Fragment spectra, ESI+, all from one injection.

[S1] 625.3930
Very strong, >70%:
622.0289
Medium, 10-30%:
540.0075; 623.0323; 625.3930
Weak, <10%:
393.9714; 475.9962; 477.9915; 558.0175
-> Ion formula C32H58NaO10+; adduct and structure open. Another ion of the same compound would help confirm this. Much of the strong signal is not assigned to this ion. Eluted at 564 s.

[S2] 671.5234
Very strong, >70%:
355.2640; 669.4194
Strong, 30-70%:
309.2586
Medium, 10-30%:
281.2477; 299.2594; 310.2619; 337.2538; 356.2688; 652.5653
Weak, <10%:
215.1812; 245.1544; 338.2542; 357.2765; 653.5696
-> C42H71O6+; most likely C42H70O6 as [M+H]+. No structure assigned. Estimated probability 0.91. Eluted at 566 s.
Assigned peaks: 215.1812: C16H23+; 245.1544: C16H21O2+; 299.2594: C18H35O3+; 309.2586: C23H33+; 337.2538: C24H33O+; 355.2640: C24H35O2+

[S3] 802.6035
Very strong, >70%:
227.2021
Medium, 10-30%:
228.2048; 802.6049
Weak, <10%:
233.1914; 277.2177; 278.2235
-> [M+NH4]+ of C44H80O11; probably CCCCCCCCCCCC(=O)OCCOCCOCCOCCOCCOCCOCCOCCOCCOc1ccc(CCCCCCCC)cc1 or a near isomer. Class: Benzene and substituted derivatives. Estimated probability 0.75. Eluted at 568 s.
Chance of each structure for C44H80O11 [M+NH4]+: CCCCCCCCCCCC(=O)OCCOCCOCCOCCOCCOCCOCCOCCOCCOc1ccc(CCCCCCCC)cc1, p=75%; other, p=25%
Assigned peaks: 227.2021: C14H27O2+; 233.1914: C16H25O+; 277.2177: C18H29O2+; 802.6049: C44H84NO11+ (precursor)

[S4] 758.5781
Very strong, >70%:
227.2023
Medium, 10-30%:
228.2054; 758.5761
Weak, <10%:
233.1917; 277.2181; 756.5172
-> [M+NH4]+ of C42H76O10; probably CCCCCCCCCCCC(=O)OCCOCCOCCOCCOCCOCCOCCOCCOc1ccc(CCCCCCCC)cc1 or a near isomer. Class: Benzene and substituted derivatives. Estimated probability 0.76. Eluted at 571 s.
Chance of each structure for C42H76O10 [M+NH4]+: CCCCCCCCCCCC(=O)OCCOCCOCCOCCOCCOCCOCCOCCOc1ccc(CCCCCCCC)cc1, p=76%; other, p=24%
Assigned peaks: 227.2023: C14H27O2+; 233.1917: C16H25O+; 277.2181: C18H29O2+; 758.5761: C42H80NO10+ (precursor)

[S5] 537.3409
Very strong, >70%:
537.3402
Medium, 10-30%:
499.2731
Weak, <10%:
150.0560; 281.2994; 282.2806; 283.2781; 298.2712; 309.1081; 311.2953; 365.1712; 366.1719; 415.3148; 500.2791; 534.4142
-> Tentative composition C28H50NaO8+. Another ion of the same compound would help confirm this. Eluted at 572 s.

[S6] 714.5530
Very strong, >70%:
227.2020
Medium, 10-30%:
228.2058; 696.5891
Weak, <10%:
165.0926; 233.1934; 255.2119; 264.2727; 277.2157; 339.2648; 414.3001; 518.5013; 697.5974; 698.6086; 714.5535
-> [M+NH4]+ of C40H72O9; a weak lead is CCCCCCCCCCCC(=O)OCCOCCOCCOCCOCCOCCOCCOc1ccc(CCCCCCCC)cc1 or something close to it. Estimated probability 0.68. Eluted at 574 s.
Chance of each structure for C40H72O9 [M+NH4]+: CCCCCCCCCCCC(=O)OCCOCCOCCOCCOCCOCCOCCOc1ccc(CCCCCCCC)cc1, p=68%; other, p=32%
Assigned peaks: 165.0926: C10H13O2+; 227.2020: C14H27O2+; 233.1934: C16H25O+; 264.2727: C18H34N+; 714.5535: C40H76NO9+ (precursor)

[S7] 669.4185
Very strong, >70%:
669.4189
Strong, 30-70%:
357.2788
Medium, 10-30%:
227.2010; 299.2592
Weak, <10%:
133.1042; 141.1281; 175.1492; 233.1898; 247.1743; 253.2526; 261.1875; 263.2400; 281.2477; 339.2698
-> Not annotated. Eluted at 577 s.

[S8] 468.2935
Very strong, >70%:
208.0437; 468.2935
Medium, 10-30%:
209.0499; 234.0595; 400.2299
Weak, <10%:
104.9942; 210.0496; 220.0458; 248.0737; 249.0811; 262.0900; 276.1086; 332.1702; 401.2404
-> Formula candidates: C22H47NO5PS+ (93% of fragment height). Eluted at 580 s.

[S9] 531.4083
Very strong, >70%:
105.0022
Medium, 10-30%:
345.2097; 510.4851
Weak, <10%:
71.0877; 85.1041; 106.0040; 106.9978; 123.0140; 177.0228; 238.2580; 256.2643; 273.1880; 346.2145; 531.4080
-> [M+H]+ of C30H58O5S; a weak lead is Didodecyl 3,3'-sulphinylbispropionate, CCCCCCCCCCCCOC(=O)CC[S+]([O-])CCC(=O)OCCCCCCCCCCCC or something close to it. A better scan would help confirm this. Estimated probability 0.52. Eluted at 590 s.
Chance of each structure for C30H58O5S [M+H]+: Didodecyl 3,3'-sulphinylbispropionate, CCCCCCCCCCCCOC(=O)CC[S+]([O-])CCC(=O)OCCCCCCCCCCCC, p=52%; other, p=48%
Assigned peaks: 105.0022: C3H5O2S+; 177.0228: C6H9O4S+; 273.1880: C18H25O2+; 531.4080: C30H59O5S+ (precursor)

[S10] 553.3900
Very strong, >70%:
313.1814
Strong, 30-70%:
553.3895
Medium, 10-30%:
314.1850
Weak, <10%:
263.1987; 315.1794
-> C30H58NaO5S+; most likely C30H58O5S as [M+Na]+. No structure assigned. Estimated probability 0.71. Eluted at 591 s.
Chance of each structure for C30H58O5S [M+Na]+: Didodecyl 3,3'-sulphinylbispropionate, CCCCCCCCCCCCOC(=O)CC[S+]([O-])CCC(=O)OCCCCCCCCCCCC, p=37%; other, p=63%
Assigned peaks: 263.1987: C15H28NaO2+; 313.1814: C15H30NaO3S+; 553.3895: C30H58NaO5S+ (precursor)

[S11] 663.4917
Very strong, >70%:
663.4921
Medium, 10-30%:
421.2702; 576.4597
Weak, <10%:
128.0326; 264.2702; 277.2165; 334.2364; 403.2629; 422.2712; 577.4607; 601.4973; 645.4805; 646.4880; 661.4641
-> [M+Na]+ of C36H68N2O7; a weak lead is Topostin D (D640), CCCCCCCCCCCCCC(CC(=O)NCC(=O)NC(CO)C(=O)O)OC(=O)CCCCCCCCCCCC(C)C or something close to it. Class: Carboxylic acids and derivatives. Estimated probability 0.52. Eluted at 592 s.
Chance of each structure for C36H68N2O7 [M+Na]+: CC(C)CCCCCCCCCCCC(=O)OC(CCCCCCCCCCC(C)C)CC(=O)NCC(=O)NC(CO)C(=O)O, p=30%; Topostin D (D640), CCCCCCCCCCCCCC(CC(=O)NCC(=O)NC(CO)C(=O)O)OC(=O)CCCCCCCCCCCC(C)C, p=11%; NAGlySer 15:0/16:0, CCCCCCCCCCCCCCC(=O)OC(CCCCCCCC)CCCCCCC(=O)NCC(=O)NC(CO)C(=O)O, p=4%; CC(C)CCCCCCCCCCCC(CC(=O)NCC(=O)NC(CO)C(=O)O)OC(=O)CCCCCCCCCCC(C)C (in silico), p=3%; other, p=52%
Assigned peaks: 128.0326: C3H7NNaO3+; 334.2364: C18H33NNaO3+; 403.2629: C21H36N2NaO4+; 421.2702: C21H38N2NaO5+; 601.4973: C35H66N2NaO4+; 663.4921: C36H68N2NaO7+ (precursor)

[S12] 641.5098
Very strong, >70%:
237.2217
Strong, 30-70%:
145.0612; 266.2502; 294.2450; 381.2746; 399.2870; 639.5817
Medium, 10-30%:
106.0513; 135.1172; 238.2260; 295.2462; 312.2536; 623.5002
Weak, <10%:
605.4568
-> C36H69N2O7+; most likely C36H68N2O7 as [M+H]+. No structure assigned. Estimated probability 0.98. Eluted at 592 s.
Chance of each structure for C36H68N2O7 [M+H]+: Topostin D (D640), CCCCCCCCCCCCCC(CC(=O)NCC(=O)NC(CO)C(=O)O)OC(=O)CCCCCCCCCCCC(C)C, p=21%; CC(C)CCCCCCCCCCCC(=O)OC(CCCCCCCCCCC(C)C)CC(=O)NCC(=O)NC(CO)C(=O)O, p=20%; NAGlySer 15:0/16:0, CCCCCCCCCCCCCCC(=O)OC(CCCCCCCC)CCCCCCC(=O)NCC(=O)NC(CO)C(=O)O, p=13%; other, p=46%
Assigned peaks: 106.0513: C3H8NO3+; 135.1172: C10H15+; 145.0612: C5H9N2O3+; 237.2217: C16H29O+; 266.2502: C17H32NO+; 294.2450: C18H32NO2+; 399.2870: C21H39N2O5+; 623.5002: C36H67N2O6+

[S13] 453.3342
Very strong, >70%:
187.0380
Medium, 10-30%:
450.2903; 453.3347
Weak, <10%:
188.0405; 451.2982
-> Tentative composition C28H46NaO3+. Estimated probability 0.58. Eluted at 595 s.
Chance of each structure for C28H46O3 [M+Na]+: Cc1c(O)cc2c(c1C=O)OC(C)(CCCC(C)CCCC(C)CCCC(C)C)CC2, p=11%; Cc1cc(O)c(C=O)c2c1OC(C)(CCCC(C)CCCC(C)CCCC(C)C)CC2, p=10%; CC(=O)c1c(O)ccc2c1OC(C)(CCCC(C)CCCC(C)CCCC(C)C)CC2, p=6%; CC(=O)c1cc2c(cc1O)OC(C)(CCCC(C)CCCC(C)CCCC(C)C)CC2, p=4%; other, p=69%
Assigned peaks: 187.0380: C9H8NaO3+; 453.3347: C28H46NaO3+ (precursor)

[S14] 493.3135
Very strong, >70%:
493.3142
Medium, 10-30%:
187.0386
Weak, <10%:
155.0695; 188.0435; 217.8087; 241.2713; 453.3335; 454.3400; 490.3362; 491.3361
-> C26H46NaO7+; most likely C26H46O7 as [M+Na]+. No structure assigned. Another ion of the same compound would help confirm this. Estimated probability 0.77. Eluted at 595 s.
Assigned peaks: 155.0695: C6H12NaO3+; 493.3142: C26H46NaO7+ (precursor)

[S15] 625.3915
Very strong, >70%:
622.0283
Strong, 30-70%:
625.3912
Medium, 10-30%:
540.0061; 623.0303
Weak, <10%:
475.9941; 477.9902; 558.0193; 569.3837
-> Ion formula C32H58NaO10+; adduct and structure open. Another ion of the same compound would help confirm this. Much of the strong signal is not assigned to this ion. Eluted at 595 s.

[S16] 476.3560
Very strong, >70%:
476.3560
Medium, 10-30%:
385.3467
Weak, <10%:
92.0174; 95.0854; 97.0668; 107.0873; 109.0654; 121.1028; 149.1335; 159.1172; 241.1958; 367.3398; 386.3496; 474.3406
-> By mass alone: 149.1335 C11H17+, 121.1028 C9H13+, 107.0873 C8H11+, 97.0668 C6H9O+. Eluted at 602 s.

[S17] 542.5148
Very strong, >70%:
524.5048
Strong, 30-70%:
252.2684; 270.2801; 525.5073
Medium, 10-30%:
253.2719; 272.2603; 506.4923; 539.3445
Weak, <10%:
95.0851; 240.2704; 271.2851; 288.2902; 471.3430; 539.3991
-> C33H68NO4+; most likely C33H67NO4 as [M+H]+. No structure assigned. A better scan would help confirm this. Estimated probability 0.91. Eluted at 606 s.
Assigned peaks: 240.2704: C16H34N+; 270.2801: C17H36NO+; 272.2603: C16H34NO2+; 288.2902: C17H38NO2+; 524.5048: C33H66NO3+

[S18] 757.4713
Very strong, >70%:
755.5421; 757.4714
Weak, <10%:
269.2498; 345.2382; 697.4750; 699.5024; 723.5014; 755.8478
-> Tentative composition C38H70NaO13+. Another ion of the same compound would help confirm this. Eluted at 612 s.

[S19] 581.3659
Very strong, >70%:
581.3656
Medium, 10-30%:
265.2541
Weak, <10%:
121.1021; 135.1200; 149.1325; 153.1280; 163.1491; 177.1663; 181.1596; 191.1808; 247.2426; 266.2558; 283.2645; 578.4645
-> By mass alone: 163.1491 C12H19+, 121.1021 C9H13+. Formula candidates: C30H54NaO9+ (67% of fragment height). Eluted at 613 s.

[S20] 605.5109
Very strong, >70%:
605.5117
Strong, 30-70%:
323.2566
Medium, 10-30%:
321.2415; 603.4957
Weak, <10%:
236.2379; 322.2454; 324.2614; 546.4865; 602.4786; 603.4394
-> C36H70NaO5+; most likely C36H70O5 as [M+Na]+. No structure assigned. Another ion of the same compound would help confirm this. Estimated probability 0.78. Eluted at 614 s.
Assigned peaks: 321.2415: C18H34NaO3+; 323.2566: C18H36NaO3+; 605.5117: C36H70NaO5+ (precursor)

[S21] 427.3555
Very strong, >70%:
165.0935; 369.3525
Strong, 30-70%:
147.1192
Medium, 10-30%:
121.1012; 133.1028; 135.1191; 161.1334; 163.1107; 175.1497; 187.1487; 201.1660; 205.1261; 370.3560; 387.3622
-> Tentative composition C29H47O2+. This spectrum alone may not be enough to confirm it. Estimated probability 0.50. Eluted at 617 s.
Assigned peaks: 121.1012: C9H13+; 133.1028: C10H13+; 135.1191: C10H15+; 147.1192: C11H15+; 161.1334: C12H17+; 165.0935: C10H13O2+; 175.1497: C13H19+; 187.1487: C14H19+; 201.1660: C15H21+; 369.3525: C27H45+

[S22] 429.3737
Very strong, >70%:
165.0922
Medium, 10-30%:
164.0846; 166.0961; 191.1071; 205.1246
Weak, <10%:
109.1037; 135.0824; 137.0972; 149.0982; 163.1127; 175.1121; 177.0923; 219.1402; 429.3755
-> C29H49O2+; most likely C29H48O2 as [M+H]+. No structure assigned. Class: Prenol lipids. Estimated probability 0.73. Eluted at 620 s.
Chance of each structure for C29H48O2 [M+H]+: C=C(C)CCCC(C)CCCC(C)CCCC1(C)CCc2c(C)c(O)c(C)c(C)c2O1, p=30%; C=C(C)C(CCC(C)CCCC(C)C)CCC1(C)CCc2c(C)c(O)c(C)c(C)c2O1, p=3%; other, p=67%
Assigned peaks: 137.0972: C9H13O+; 149.0982: C10H13O+; 163.1127: C11H15O+; 164.0846: C10H12O2+•; 165.0922: C10H13O2+; 177.0923: C11H13O2+; 191.1071: C12H15O2+; 205.1246: C13H17O2+; 429.3755: C29H49O2+ (precursor)

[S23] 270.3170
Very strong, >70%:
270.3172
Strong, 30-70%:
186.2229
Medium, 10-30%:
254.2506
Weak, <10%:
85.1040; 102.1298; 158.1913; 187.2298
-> Ion formula C18H40N+; adduct and structure open. Class: Organonitrogen compounds. A better scan would help confirm this. Estimated probability 0.98. Eluted at 622 s.
Assigned peaks: 158.1913: C10H24N+; 186.2229: C12H28N+; 270.3172: C18H40N+ (precursor)

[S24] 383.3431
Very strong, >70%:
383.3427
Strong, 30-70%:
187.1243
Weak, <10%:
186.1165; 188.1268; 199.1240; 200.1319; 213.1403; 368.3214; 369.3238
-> Tentative composition C26H43N2+. Estimated probability 0.82. Eluted at 624 s.
Assigned peaks: 187.1243: C12H15N2+; 199.1240: C13H15N2+; 213.1403: C14H17N2+; 368.3214: C25H40N2+•; 383.3427: C26H43N2+ (precursor)

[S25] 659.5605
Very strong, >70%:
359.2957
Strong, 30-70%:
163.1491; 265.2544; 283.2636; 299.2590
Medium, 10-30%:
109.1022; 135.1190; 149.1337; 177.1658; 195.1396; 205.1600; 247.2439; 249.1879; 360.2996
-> C42H75O5+; most likely C42H74O5 as [M+H]+. No structure assigned. Estimated probability 0.85. Eluted at 625 s.
Assigned peaks: 109.1022: C8H13+; 135.1190: C10H15+; 149.1337: C11H17+; 163.1491: C12H19+; 177.1658: C13H21+; 195.1396: C12H19O2+; 205.1600: C14H21O+; 247.2439: C18H31+; 249.1879: C16H25O2+; 265.2544: C18H33O+; 283.2636: C18H35O2+; 299.2590: C18H35O3+; 359.2957: C24H39O2+

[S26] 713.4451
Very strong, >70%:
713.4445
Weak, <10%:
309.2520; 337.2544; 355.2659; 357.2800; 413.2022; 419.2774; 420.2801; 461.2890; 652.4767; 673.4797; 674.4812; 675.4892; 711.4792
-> Unknown. Eluted at 628 s.

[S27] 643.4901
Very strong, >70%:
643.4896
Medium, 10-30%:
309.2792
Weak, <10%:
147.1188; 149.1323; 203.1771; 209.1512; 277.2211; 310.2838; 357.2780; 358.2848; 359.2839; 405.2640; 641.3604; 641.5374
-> By mass alone: 147.1188 C11H15+. Eluted at 635 s.

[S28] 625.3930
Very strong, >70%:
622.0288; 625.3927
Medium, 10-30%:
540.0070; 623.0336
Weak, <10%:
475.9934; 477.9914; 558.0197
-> Tentative composition C32H58NaO10+. Another ion of the same compound would help confirm this. Much of the strong signal is not assigned to this ion. Eluted at 636 s.

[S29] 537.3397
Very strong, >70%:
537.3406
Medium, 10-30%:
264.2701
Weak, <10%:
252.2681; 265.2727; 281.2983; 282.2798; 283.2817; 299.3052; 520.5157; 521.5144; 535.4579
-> Tentative composition C28H50NaO8+. Another ion of the same compound would help confirm this. Eluted at 636 s.

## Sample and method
Source: Homo sapiens
MS platform: maXis
Preparation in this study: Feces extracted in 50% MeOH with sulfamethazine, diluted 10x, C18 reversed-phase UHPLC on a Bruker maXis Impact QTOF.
Treatment: with buffer
Clinical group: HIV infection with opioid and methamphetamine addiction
Method: C18 RP-UHPLC, Bruker maXis Impact
Extract: 50% methanol
Material: feces
Data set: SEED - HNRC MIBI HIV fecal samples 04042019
